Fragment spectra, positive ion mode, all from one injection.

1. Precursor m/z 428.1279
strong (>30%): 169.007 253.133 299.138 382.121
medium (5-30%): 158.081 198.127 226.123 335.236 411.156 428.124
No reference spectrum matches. Ranked ion formulas (unconfirmed): C21H22N3O5S+ (score 0.89, explains 84%). Top candidate: [M+H]+ of C21H21N3O5S. If C21H22N3O5S+: main product ions: 382.121 C20H20N3O3S+, 299.138 C17H19N2O3+, 253.133 C16H17N2O+, 198.127 C14H16N+, 169.007 C6H5N2O2S+, 158.081 C7H12NO3+. Neutral losses: CH2O2 to 382.121. Retention time: 511 s.

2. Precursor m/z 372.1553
strong (>30%): 269.128 [C16H17N2O2+ (C3H5NO3 lost)]
medium (5-30%): 116.071 [C5H10NO2+] 212.106 [C14H14NO+ (C5H8N2O4 lost)] 230.027 270.132 313.119 [C17H17N2O4+ (C2H5NO lost)]
weak (<5%): 70.066 [C4H8N+] 71.013 [C3H3O2+] 313.154 328.164 [C18H22N3O3+ (CO2 lost)]
Likely formula C19H21N3O5 ([M+H]+, ion C19H22N3O5+). Estimated probability 0.72. Retention time: 519 s.

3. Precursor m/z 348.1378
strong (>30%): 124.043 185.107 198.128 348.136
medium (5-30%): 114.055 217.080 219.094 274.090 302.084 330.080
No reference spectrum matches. Ranked ion formulas (unconfirmed): C17H22N3O3S+ (score 0.76, explains 93%). Top candidate: [M+H]+ of C17H21N3O3S. If C17H22N3O3S+: assigned ions: 302.084 C16H16NO3S+, 274.090 C15H16NO2S+, 219.094 C12H15N2S+, 217.080 C12H13N2S+, 198.128 C14H16N+, 185.107 C12H13N2+, 124.043 C3H10NO2S+, 114.055 C5H8NO2+. Neutral losses: C5H7NO3 to 219.094. Retention time: 512 s.

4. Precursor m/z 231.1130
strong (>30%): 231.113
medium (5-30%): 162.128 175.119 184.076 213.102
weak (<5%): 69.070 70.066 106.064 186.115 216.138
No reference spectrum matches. No formula scored well. Neutral losses: H2O to 213.102. Small ions: 70.066 C4H8N+, 69.070 C5H9+. Commonly read as 70.066 (proline immonium), though other structures fit. Retention time: 511 s.

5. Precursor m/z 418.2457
strong (>30%): 216.138 [C14H18NO+] 244.133 [C15H18NO2+ (C6H14N4O2 lost)] 418.245 [C21H32N5O4+ (precursor)]
medium (5-30%): 70.066 [C4H8N+] 116.071 [C5H10NO2+] 120.081 [C8H10N+] 162.091 [C10H12NO+] 175.119 [C6H15N4O2+] 245.137 275.175 [C16H23N2O2+ (C5H9N3O2 lost)]
Likely formula C21H31N5O4 ([M+H]+, ion C21H32N5O4+). Likely class: Carboxylic acids and derivatives. Estimated probability 0.84. Retention time: 509 s.
Structure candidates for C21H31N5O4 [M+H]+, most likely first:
  CCCC=CC(=O)NC(Cc1ccccc1)C(=O)NC(CCCNC(=N)N)C(=O)O (in silico), p=0.13
  other, p=0.87

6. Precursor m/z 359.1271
strong (>30%): 152.070 [C8H10NO2+] 162.128 [C11H16N+ (C4H7NO6S lost)] 208.188 216.138 [C14H18NO+ (CH5NO5S lost)] 244.133 342.100 [C15H20NO6S+ (NH3 lost)]
medium (5-30%): 69.070 [C5H9+] 207.185 [C13H23N2+ (C2O6S lost)] 242.117 324.090 [C15H18NO5S+ (H2O + NH3 lost)]
Ion formula probably C15H23N2O6S+. This ion alone may not settle the call. Estimated probability 0.77. Retention time: 519 s.

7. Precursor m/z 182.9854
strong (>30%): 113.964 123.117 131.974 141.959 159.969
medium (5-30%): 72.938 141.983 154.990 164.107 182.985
Reads as inorganic or metal-containing ion. Estimated probability 0.80. Retention time: 519 s.

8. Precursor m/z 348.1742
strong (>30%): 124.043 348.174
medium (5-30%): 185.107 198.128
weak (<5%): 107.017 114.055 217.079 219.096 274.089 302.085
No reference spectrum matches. Ranked ion formulas (unconfirmed): C18H26N3O2S+ (score 0.49, explains 87%). Small ions: 114.055 C5H8NO2+. Retention time: 513 s.

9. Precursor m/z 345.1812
strong (>30%): 214.086 [C13H12NO2+ (C6H13NO2 lost)] 254.154 [C17H20NO+ (C2H5NO3 lost)]
medium (5-30%): 69.071 [C5H9+] 194.941 215.089 217.956 256.133 [C16H18NO2+ (C3H7NO2 lost)] 258.076 [C14H12NO4+ (C5H13N lost)] 298.126 345.182 [C19H25N2O4+ (precursor)]
Likely formula C19H24N2O4 ([M+H]+, ion C19H25N2O4+). Estimated probability 0.82. Retention time: 510 s.

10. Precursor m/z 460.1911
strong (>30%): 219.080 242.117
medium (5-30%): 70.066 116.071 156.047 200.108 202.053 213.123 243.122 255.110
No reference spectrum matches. Ranked ion formulas (unconfirmed): C23H30N3O5S+ (score 0.15, explains 100%). Small ions: 116.071 C5H10NO2+, 70.066 C4H8N+. Retention time: 515 s.

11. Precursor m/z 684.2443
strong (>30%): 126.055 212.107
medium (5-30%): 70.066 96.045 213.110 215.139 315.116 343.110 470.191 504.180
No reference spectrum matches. Ranked ion formulas (unconfirmed): C26H42N3O18+ (score 0.14, explains 93%). Small ions: 126.055 C6H8NO2+, 96.045 C5H6NO+, 70.066 C4H8N+. Retention time: 508 s.

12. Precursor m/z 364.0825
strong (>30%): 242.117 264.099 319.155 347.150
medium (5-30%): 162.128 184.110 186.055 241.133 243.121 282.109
Ion formula probably C15H19NNaO6S+. This ion alone may not settle the call. Retention time: 519 s.

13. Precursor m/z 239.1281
strong (>30%): 109.101 [C8H13+ (C5H6O4 lost)] 239.128 [C13H19O4+ (precursor)]
medium (5-30%): 89.060 [C4H9O2+ (C9H10O2 lost)] 173.117 [C9H17O3+ (C4H2O lost)] 197.129
weak (<5%): 72.081 139.039 [C7H7O3+ (C6H12O lost)] 155.107 [C9H15O2+ (C4H4O2 lost)] 165.139 198.129
Ion formula probably C13H19O4+. This spectrum alone may not be enough to confirm it. Estimated probability 0.82. Retention time: 508 s.

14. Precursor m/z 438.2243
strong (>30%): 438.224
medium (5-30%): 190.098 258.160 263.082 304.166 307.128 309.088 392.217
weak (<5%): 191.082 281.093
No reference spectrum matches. No formula scored well. Neutral losses: CH2O2 to 392.217, C6H12O6 to 258.160. Retention time: 517 s.

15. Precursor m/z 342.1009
strong (>30%): 162.128 [C11H16N+ (C4H4O6S lost)] 216.138 [C14H18NO+ (CH2O5S lost)] 244.133 [C15H18NO2+ (H2O4S lost)]
medium (5-30%): 69.071 [C5H9+] 106.065 [C7H8N+] 148.076 [C9H10NO+ (C6H10O5S lost)] 198.128 [C14H16N+ (CH4O6S lost)] 214.122 [C14H16NO+ (CH4O5S lost)] 260.128 [C15H18NO3+ (H2O3S lost)] 342.100 [C15H20NO6S+ (precursor)]
Ion formula probably C15H20NO6S+. Estimated probability 0.81. Retention time: 516 s.

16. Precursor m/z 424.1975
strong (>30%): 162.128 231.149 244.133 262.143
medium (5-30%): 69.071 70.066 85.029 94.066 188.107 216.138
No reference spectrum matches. Ranked ion formulas (unconfirmed): C21H30NO8+ (score 0.50, explains 78%). Neutral losses: C6H10O5 to 262.143, C6H12O6 to 244.133. Small ions: 162.128 C11H16N+, 94.066 C6H8N+, 85.029 C4H5O2+, 70.066 C4H8N+, 69.071 C5H9+. Retention time: 513 s.

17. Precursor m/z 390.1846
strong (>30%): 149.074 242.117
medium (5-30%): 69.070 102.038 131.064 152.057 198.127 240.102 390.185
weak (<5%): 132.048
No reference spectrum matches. Ranked ion formulas (unconfirmed): C20H28N3O3S+ (score 0.40, explains 86%). Small ions: 69.070 C5H9+. Retention time: 514 s.

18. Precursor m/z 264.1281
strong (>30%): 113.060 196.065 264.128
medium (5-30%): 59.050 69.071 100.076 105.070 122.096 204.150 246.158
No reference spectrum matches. No formula scored well. Neutral losses: C5H8 to 196.065. Small ions: 122.096 C8H12N+, 113.060 C6H9O2+, 105.070 C8H9+, 100.076 C5H10NO+, 69.071 C5H9+, 59.050 C3H7O+. Retention time: 509 s.

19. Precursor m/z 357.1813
strong (>30%): 152.070 [C8H10NO2+]
medium (5-30%): 69.071 [C5H9+] 114.055 [C5H8NO2+] 116.071 [C5H10NO2+] 134.060 [C8H8NO+] 195.065 [C10H11O4+ (C10H14N2 lost)] 198.128 [C14H16N+ (C6H9NO4 lost)] 207.185 338.086 357.182 [C20H25N2O4+ (precursor)]
Likely formula C20H24N2O4 ([M+H]+, ion C20H25N2O4+). Estimated probability 0.81. Retention time: 517 s.

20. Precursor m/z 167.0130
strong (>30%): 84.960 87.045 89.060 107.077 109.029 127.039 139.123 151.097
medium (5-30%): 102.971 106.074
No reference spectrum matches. No formula scored well. Small ions: 87.045 C4H7O2+. Retention time: 517 s.

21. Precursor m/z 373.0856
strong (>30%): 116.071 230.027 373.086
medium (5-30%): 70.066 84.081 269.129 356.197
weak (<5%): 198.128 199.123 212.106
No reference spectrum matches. Ranked ion formulas (unconfirmed): C18H17N2O5S+ (score 0.52, explains 82%). Top candidate: [M+H]+ of C18H16N2O5S. If C18H17N2O5S+: fragments: 269.129 C16H17N2O2+, 230.027 C12H8NO2S+, 116.071 C5H10NO2+, 84.081 C5H10N+, 70.066 C4H8N+. Retention time: 516 s.

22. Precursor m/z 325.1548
strong (>30%): 325.154 [C19H21N2O3+ (precursor)]
medium (5-30%): 86.097 [C5H12N+] 91.055 [C7H7+] 233.165 253.133 [C16H17N2O+ (C3H4O2 lost)] 281.129 [C17H17N2O2+ (C2H4O lost)]
weak (<5%): 84.081 [C5H10N+] 193.097 [C10H13N2O2+ (C9H8O lost)] 238.047 254.137
Likely formula C19H20N2O3 ([M+H]+, ion C19H21N2O3+). Estimated probability 0.82. Retention time: 514 s.

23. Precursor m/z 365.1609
strong (>30%): 319.155 [C19H19N4O+ (CH2O2 lost)] 347.150 [C20H19N4O2+ (H2O lost)] 365.160 [C20H21N4O3+ (precursor)]
medium (5-30%): 113.035 [C4H5N2O2+] 241.133 [C15H17N2O+ (C5H4N2O2 lost)] 242.116 243.121 253.133 [C16H17N2O+ (C4H4N2O2 lost)] 320.158 348.153
Ion formula probably C20H21N4O3+. Estimated probability 0.56. Retention time: 518 s.

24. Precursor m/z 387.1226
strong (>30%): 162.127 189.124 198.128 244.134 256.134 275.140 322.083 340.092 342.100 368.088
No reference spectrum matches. No formula scored well. Neutral losses: CH3NO to 342.100. Small ions: 162.127 C11H16N+. Retention time: 508 s.

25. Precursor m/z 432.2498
strong (>30%): 110.071 [C5H8N3+] 156.077 [C6H10N3O2+] 414.238 [C23H32N3O4+ (H2O lost)]
medium (5-30%): 70.066 [C4H8N+] 149.096 [C10H13O+] 151.112 [C10H15O+] 152.056 240.102 [C15H14NO2+ (C8H20N2O3 lost)] 368.232 [C22H30N3O2+ (CH2O2 + H2O lost)] 391.149
Likely formula C23H33N3O5 ([M+H]+, ion C23H34N3O5+). Estimated probability 0.74. Retention time: 518 s.

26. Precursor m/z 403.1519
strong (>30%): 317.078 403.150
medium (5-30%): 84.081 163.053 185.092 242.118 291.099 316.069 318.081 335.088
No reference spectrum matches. No formula scored well. Neutral losses: C5H8 to 335.088. Small ions: 84.081 C5H10N+. Retention time: 517 s.

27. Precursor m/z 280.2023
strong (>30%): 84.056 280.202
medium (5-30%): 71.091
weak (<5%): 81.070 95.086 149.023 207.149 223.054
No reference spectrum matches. Ranked ion formulas (unconfirmed): C15H26N3O2+ (score 0.71, explains 63%). Top candidate: [M+H]+ of C15H25N3O2. Retention time: 513 s.

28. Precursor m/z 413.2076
strong (>30%): 152.071 [C8H10NO2+]
medium (5-30%): 134.060 [C8H8NO+] 162.128 [C11H16N+] 216.138 [C14H18NO+ (C9H11NO4 lost)] 242.117 [C15H16NO2+ (C8H13NO3 lost)] 244.134 [C15H18NO2+ (C8H11NO3 lost)] 262.144 [C15H20NO3+ (C8H9NO2 lost)] 413.206 [C23H29N2O5+ (precursor)]
weak (<5%): 94.066 153.074
Likely formula C23H28N2O5 ([M+H]+, ion C23H29N2O5+). Estimated probability 0.72. Retention time: 515 s.

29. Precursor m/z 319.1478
strong (>30%): 242.117 [C15H16NO2+ (C2H7NS lost)]
medium (5-30%): 200.107 [C13H14NO+ (C4H9NOS lost)] 240.232 243.121 258.243 300.253
weak (<5%): 69.070 214.123 [C14H16NO+ (C3H7NOS lost)] 241.236 259.245
Ion formula probably C17H23N2O2S+. Estimated probability 0.64. Retention time: 511 s.

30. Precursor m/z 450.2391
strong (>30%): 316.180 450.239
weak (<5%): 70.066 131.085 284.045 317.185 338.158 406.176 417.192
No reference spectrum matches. Ranked ion formulas (unconfirmed): C26H32N3O4+ (score 0.76, explains 84%). Top candidate: [M+H]+ of C26H31N3O4. If C26H32N3O4+: main product ions: 316.180 C21H22N3+, 70.066 C4H8N+. Retention time: 510 s.

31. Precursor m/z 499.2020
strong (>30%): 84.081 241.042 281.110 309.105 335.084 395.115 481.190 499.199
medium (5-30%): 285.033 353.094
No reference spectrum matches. No formula scored well. Neutral losses: H2O to 481.190. Small ions: 84.081 C5H10N+. Commonly read as 84.081 (lysine or pipecolate immonium), though other structures fit. Retention time: 514 s.

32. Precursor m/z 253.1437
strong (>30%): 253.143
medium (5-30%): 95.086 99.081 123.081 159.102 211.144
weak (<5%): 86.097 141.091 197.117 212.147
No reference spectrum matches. No formula scored well. Small ions: 123.081 C8H11O+, 99.081 C6H11O+, 95.086 C7H11+, 86.097 C5H12N+. Retention time: 512 s.

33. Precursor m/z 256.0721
strong (>30%): 214.122 228.077 [C12H10N3O2+ (CO lost)] 256.072 [C13H10N3O3+ (precursor)]
medium (5-30%): 69.071 146.060 [C9H8NO+ (C4H2N2O2 lost)] 229.060 [C12H9N2O3+ (HCN lost)] 237.148
weak (<5%): 114.055 215.124 238.153
Ion formula probably C13H10N3O3+. Estimated probability 0.69. Retention time: 507 s.
Structure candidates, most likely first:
  Pomalidomide, Nc1cccc2c1C(=O)N(C1CCC(O)=NC1=O)C2=O as [M+H-H2O]+, p=0.25
  O=c1[nH][nH]c(=O)c2c(O)c(-c3ccccc3)ncc12 as [M+H]+, p=0.04
  other, p=0.71

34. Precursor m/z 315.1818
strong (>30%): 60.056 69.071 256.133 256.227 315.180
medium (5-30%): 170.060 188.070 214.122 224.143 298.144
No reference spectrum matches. Ranked ion formulas (unconfirmed): C17H23N4O2+ (score 0.37, explains 75%). Small ions: 69.071 C5H9+. Retention time: 513 s.

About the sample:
The study covers: Maribacter ulvicola strain DSM 15366, Algoriphagus sp. PR1, Zobellia uliginosa, Labrenzia sp. 011
Extract: SPE with methanol steps (20, 50, 100%)
Medium: marine broth
Data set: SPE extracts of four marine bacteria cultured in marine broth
